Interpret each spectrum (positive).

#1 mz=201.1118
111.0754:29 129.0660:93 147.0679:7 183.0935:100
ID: Best ion formula, uncertain: C10H17O4+. This scan alone may not settle the call. Some main peaks are unassigned, so the spectrum may be mixed. Observed at 426 s.

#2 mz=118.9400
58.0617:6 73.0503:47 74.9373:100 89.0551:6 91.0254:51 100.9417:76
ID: Reads as inorganic or metal-containing ion. This scan alone may not settle the call. (p = 0.78). Observed at 425 s.

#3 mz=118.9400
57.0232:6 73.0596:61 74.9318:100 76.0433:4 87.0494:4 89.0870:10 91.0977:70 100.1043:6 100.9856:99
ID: Reads as inorganic or metal-containing ion. This scan alone may not settle the call. (p = 0.78). Observed at 429 s.

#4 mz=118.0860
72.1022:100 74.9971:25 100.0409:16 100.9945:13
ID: Best ion formula, uncertain: C5H12NO2+. Some main peaks are unassigned, so the spectrum may be mixed. Observed at 426 s.

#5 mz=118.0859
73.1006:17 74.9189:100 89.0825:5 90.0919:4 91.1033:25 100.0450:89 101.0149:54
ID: Best ion formula, uncertain: C5H12NO2+. This scan alone may not settle the call. Some main peaks are unassigned, so the spectrum may be mixed. Observed at 430 s.

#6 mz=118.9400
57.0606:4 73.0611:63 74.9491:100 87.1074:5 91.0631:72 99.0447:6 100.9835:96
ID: Reads as inorganic or metal-containing ion. This scan alone may not settle the call. (p = 0.78). Observed at 426 s.

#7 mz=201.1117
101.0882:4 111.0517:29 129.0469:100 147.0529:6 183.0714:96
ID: Best ion formula, uncertain: C10H17O4+. This scan alone may not settle the call. Some main peaks are unassigned, so the spectrum may be mixed. Observed at 427 s.

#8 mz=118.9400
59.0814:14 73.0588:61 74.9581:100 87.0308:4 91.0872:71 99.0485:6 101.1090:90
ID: Reads as inorganic or metal-containing ion. This scan alone may not settle the call. (p = 0.78). Observed at 427 s.

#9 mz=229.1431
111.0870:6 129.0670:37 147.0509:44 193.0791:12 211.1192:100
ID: Best ion formula, uncertain: C12H21O4+. This scan alone may not settle the call. Some main peaks are unassigned, so the spectrum may be mixed. Observed at 428 s.

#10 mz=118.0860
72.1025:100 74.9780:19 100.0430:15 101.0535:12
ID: Best ion formula, uncertain: C5H12NO2+. Some main peaks are unassigned, so the spectrum may be mixed. Observed at 428 s.

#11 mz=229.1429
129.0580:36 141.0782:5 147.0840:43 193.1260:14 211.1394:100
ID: Best ion formula, uncertain: C12H21O4+. This scan alone may not settle the call. Some main peaks are unassigned, so the spectrum may be mixed. Observed at 427 s.

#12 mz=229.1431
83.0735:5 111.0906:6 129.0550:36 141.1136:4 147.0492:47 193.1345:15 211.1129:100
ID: Best ion formula, uncertain: C12H21O4+. This scan alone may not settle the call. Some main peaks are unassigned, so the spectrum may be mixed. Observed at 426 s.

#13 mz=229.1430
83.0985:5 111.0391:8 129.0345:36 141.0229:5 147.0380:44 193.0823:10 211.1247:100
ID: Best ion formula, uncertain: C12H21O4+. This scan alone may not settle the call. Some main peaks are unassigned, so the spectrum may be mixed. Observed at 430 s.

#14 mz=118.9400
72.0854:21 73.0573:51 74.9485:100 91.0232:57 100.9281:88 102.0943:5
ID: Reads as inorganic or metal-containing ion. This scan alone may not settle the call. (p = 0.78). Observed at 430 s.

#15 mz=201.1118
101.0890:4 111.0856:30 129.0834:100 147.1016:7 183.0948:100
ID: Best ion formula, uncertain: C10H17O4+. This scan alone may not settle the call. Some main peaks are unassigned, so the spectrum may be mixed. Observed at 428 s.

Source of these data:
Source: Homo sapiens
Instrument: LTQ Orbitrap Velos (Thermo Scientific)
Material: maternal plasma
Title: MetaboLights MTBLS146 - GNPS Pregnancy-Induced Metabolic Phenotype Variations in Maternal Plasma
